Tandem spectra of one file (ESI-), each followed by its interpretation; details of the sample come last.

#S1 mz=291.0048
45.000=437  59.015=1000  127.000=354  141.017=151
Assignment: Ion formula probably C7H14Cl2N2O4P-. This scan alone may not settle the call. Eluted at 321 s.

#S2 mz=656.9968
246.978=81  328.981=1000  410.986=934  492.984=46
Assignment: Likely inorganic or metal-containing ion. Confidence 0.80. Eluted at 322 s.

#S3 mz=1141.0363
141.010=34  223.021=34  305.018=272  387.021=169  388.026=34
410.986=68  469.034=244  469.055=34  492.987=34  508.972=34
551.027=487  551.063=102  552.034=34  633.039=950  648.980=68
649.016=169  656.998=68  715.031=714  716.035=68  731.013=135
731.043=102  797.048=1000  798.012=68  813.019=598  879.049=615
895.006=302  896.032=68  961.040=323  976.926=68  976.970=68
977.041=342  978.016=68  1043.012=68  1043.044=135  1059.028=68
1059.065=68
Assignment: Likely salt cluster ion: C26H42O30PNa12-. Confidence 0.79. Eluted at 323 s.

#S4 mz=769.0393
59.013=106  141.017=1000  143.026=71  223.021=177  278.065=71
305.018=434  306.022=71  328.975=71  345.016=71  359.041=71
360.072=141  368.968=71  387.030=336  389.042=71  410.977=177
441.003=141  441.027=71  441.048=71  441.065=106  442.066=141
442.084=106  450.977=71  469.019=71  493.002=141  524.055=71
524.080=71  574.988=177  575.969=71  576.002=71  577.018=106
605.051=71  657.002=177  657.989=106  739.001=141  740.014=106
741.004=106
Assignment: Mass differences fit C2H4 to 741.004. Fragments with one fitting formula: 59.013 C2H3O2-. Eluted at 323 s.

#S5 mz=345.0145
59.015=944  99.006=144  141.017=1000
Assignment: Likely salt cluster ion: C8H13O9Na4-. Confidence 0.91. Eluted at 324 s.

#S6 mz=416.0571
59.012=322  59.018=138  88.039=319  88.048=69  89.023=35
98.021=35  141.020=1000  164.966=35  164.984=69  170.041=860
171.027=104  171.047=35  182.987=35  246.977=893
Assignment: Fragments with one fitting formula: 88.039 C3H6NO2-. Tentative formulas, best first: C15H15FN3O8S- 0.20. Eluted at 324 s.

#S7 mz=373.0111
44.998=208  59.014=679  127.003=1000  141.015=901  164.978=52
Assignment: Fragments with one fitting formula: 127.003 C5H3O4-, 59.014 C2H3O2-. Eluted at 325 s.

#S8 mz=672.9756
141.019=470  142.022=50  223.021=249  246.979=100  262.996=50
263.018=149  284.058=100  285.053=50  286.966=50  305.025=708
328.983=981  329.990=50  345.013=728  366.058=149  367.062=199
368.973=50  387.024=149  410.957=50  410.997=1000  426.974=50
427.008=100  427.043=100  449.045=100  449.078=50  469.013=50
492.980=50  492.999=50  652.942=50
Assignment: Likely salt cluster ion: C12H20N2O19Na6K-. This scan alone may not settle the call. Confidence 0.64. The spectrum may be mixed. Eluted at 326 s.

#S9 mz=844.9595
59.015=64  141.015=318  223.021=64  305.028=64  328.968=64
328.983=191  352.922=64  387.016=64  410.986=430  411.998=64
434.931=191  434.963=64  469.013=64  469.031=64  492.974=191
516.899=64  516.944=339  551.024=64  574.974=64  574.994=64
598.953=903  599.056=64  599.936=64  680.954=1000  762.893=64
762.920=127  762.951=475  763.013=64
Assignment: Likely salt cluster ion: C18H30O22PNa6K2-. Confidence 0.92. Eluted at 326 s.

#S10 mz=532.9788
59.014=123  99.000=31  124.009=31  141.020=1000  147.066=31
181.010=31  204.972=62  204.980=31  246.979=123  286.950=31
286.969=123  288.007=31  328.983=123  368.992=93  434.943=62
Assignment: Likely inorganic or metal-containing ion. This scan alone may not settle the call. Confidence 0.73. Eluted at 326 s.

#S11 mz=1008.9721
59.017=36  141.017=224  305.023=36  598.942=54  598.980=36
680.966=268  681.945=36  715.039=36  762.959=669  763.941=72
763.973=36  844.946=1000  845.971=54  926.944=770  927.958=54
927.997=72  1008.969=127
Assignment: Likely salt cluster ion: C22H36O26PNa8K2-. This scan alone may not settle the call. Confidence 0.88. Eluted at 327 s.

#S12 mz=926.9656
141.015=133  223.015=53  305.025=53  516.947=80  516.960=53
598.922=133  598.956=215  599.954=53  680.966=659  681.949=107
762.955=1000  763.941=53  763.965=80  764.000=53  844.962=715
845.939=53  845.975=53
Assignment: Likely salt cluster ion: C20H33O24PNa7K2-. Confidence 0.91. Eluted at 327 s.

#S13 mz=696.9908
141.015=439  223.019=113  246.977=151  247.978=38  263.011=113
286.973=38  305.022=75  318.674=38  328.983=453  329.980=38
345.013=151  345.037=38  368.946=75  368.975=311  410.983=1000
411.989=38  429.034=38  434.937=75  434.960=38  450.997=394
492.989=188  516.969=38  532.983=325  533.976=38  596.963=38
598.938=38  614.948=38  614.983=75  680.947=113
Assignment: Likely inorganic or metal-containing ion. This scan alone may not settle the call. Confidence 0.76. Eluted at 328 s.

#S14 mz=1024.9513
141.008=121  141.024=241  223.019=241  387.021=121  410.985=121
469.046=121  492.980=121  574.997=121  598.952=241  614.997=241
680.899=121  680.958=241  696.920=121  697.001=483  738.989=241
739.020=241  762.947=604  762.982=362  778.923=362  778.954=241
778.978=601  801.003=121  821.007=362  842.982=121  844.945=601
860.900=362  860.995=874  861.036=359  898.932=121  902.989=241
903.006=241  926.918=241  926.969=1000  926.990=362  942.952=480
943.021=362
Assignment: Mass differences fit H3PO4 to 926.969. Eluted at 328 s.

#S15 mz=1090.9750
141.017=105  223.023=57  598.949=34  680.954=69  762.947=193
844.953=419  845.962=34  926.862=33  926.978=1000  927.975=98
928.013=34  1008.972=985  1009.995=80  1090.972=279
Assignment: Likely salt cluster ion: C24H39O28PNa9K2-. Confidence 0.89. Eluted at 328 s.

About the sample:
Source: Homo sapiens
Mass spectrometer: ABI Sciex 6600 TripleTOF
Material: Cultured cells
Strain: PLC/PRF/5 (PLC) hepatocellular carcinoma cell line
Genotype: wild type
Sample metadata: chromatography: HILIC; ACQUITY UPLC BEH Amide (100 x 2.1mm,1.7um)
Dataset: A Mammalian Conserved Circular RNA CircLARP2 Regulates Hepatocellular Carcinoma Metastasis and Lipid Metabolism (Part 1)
